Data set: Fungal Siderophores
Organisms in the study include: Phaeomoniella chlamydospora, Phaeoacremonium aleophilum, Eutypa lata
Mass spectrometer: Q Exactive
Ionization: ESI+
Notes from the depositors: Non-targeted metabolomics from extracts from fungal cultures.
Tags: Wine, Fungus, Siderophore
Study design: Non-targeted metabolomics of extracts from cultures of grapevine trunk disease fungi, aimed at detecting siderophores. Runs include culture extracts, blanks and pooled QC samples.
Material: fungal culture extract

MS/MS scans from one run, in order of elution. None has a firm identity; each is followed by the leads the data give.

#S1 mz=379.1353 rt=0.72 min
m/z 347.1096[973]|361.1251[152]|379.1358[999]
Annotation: Ion formula probably C17H24NaO8+. Estimated probability 0.84.
Peaks:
- 347.1096 C16H20NaO7+
- 361.1251 C17H22NaO7+
- 379.1358 C17H24NaO8+ precursor

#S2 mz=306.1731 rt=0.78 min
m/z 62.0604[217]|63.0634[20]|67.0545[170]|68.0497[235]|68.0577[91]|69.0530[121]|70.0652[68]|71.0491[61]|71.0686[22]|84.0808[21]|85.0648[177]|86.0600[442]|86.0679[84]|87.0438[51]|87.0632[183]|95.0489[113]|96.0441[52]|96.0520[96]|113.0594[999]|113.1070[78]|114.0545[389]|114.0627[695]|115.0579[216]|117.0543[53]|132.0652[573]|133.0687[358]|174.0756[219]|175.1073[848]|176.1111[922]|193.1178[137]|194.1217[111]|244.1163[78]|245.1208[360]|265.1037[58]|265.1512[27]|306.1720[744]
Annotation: Small ions: 174.0756 C7H12NO4+, 132.0652 C5H10NO3+, 117.0543 C5H9O3+, 114.0545 C5H8NO2+, 113.1070 C6H13N2+, 113.0594 C6H9O2+, 96.0441 C5H6NO+, 95.0489 C6H7O+, 87.0438 C4H7O2+, 86.0600 C4H8NO+, 85.0648 C5H9O+, 71.0491 C4H7O+, 70.0652 C4H8N+, 68.0497 C4H6N+, 67.0545 C5H7+, 62.0604 C2H8NO+.

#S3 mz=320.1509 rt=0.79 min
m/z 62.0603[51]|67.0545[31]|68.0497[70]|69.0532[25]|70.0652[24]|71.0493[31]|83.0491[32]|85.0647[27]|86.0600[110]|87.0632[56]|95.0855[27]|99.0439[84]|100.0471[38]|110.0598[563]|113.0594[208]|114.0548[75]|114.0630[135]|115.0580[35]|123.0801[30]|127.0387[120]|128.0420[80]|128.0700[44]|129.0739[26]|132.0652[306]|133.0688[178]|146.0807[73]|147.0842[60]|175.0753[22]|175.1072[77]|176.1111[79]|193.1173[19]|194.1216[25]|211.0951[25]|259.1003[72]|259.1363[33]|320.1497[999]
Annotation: Small ions: 146.0807 C6H12NO3+, 132.0652 C5H10NO3+, 128.0700 C6H10NO2+, 127.0387 C6H7O3+, 123.0801 C8H11O+, 114.0548 C5H8NO2+, 113.0594 C6H9O2+, 110.0598 C6H8NO+, 99.0439 C5H7O2+, 86.0600 C4H8NO+, 83.0491 C5H7O+, 71.0493 C4H7O+, 68.0497 C4H6N+, 67.0545 C5H7+, 62.0603 C2H8NO+.
